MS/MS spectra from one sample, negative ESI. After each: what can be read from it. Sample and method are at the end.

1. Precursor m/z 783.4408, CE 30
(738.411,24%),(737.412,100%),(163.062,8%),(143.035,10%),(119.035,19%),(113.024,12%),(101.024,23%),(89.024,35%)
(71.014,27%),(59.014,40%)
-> Not annotated. Retention 11.9 min.

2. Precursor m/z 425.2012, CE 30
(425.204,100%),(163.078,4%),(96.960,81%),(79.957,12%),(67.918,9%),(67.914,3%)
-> Candidate ion formulas, none certain: C22H33O6S- 0.08. Retention 12.0 min.

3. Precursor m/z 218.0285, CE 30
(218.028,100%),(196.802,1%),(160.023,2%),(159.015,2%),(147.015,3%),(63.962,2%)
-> Ion C11H8NO2S-, likely [M-H]- of C11H9NO2S; structure open. (p = 0.89). Retention 12.1 min.
Peak assignments: 147.015 C8H5NS-•; 159.015 C9H5NS-•; 160.023 C9H6NS- (loss of C2H2O2); 218.028 precursor
Possible structures for C11H9NO2S [M-H]- (probability): 3-demethylchuangxinmycin, O=C(O)C1Cc2c[nH]c3cccc(c23)S1 (14%); methyl 6-sulfanylquinoline-2-carboxylate, COC(=O)c1ccc2cc(S)ccc2n1 (5%); 2-(8-quinolinylthio)acetic acid, O=C(O)CSc1cccc2cccnc12 (5%); something else (76%)

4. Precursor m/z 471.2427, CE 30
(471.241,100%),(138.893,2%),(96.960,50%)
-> Tentatively Ursodeoxycholic acid 3-sulfate, CC(CCC(=O)O)C1CCC2C3C(O)CC4CC(OS(=O)(=O)O)CCC4(C)C3CCC12C or a related isomer (C24H40O7S, [M-H]-). Likely class: Steroids and steroid derivatives. This scan alone may not settle the call. (p = 0.65). Retention 12.1 min.
Peak assignments: 96.960 HO4S-; 471.241 precursor
Possible structures for C24H40O7S [M-H]- (probability): Ursodeoxycholic acid 3-sulfate, CC(CCC(=O)O)C1CCC2C3C(O)CC4CC(OS(=O)(=O)O)CCC4(C)C3CCC12C (9%); 3-Ketopetromyzonol sulfate, CC(CCCOS(=O)(=O)O)C1CCC2C3C(O)CC4CC(=O)CCC4(C)C3CC(O)C12C (8%); CC(CCCOS(=O)(=O)O)C1CCCC2C1C(O)CC1C2C(O)CC2CC(=O)CCC21C (5%); deoxycholic acid 12-sulfate, CC(CCC(=O)O)C1CCC2C3CCC4CC(O)CCC4(C)C3CC(OS(=O)(=O)O)C12C (4%); something else (74%)

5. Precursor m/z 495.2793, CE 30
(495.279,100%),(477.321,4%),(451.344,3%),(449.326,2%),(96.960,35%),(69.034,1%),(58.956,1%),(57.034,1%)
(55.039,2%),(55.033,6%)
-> Ion formula probably C27H43O6S-. This ion alone may not settle the call. (p = 0.81) The spectrum may be mixed. Retention 12.2 min.
Peak assignments: 96.960 HO4S-; 495.279 precursor

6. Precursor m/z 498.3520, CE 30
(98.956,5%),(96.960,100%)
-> Ion formula probably C28H49O7-. What was isolated is the M+1 isotope of that ion. The spectrum may be mixed. Retention 12.2 min.

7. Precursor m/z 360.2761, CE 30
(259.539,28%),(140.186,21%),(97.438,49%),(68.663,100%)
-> Ion formula probably C19H38NO5-. This scan alone may not settle the call. Some main peaks are unassigned, so the spectrum may be mixed. Retention 12.3 min.

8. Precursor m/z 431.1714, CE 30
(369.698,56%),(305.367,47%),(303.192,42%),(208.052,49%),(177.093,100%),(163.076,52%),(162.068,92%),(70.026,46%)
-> Ion formula probably C23H27O8-. (p = 0.77). Retention 12.3 min.
Peak assignments: 162.068 C10H10O2-•; 163.076 C10H11O2-; 177.093 C11H13O2-; 208.052 C14H8O2-•

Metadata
MS platform: Thermo Scientific Q Exactive Plus
Repository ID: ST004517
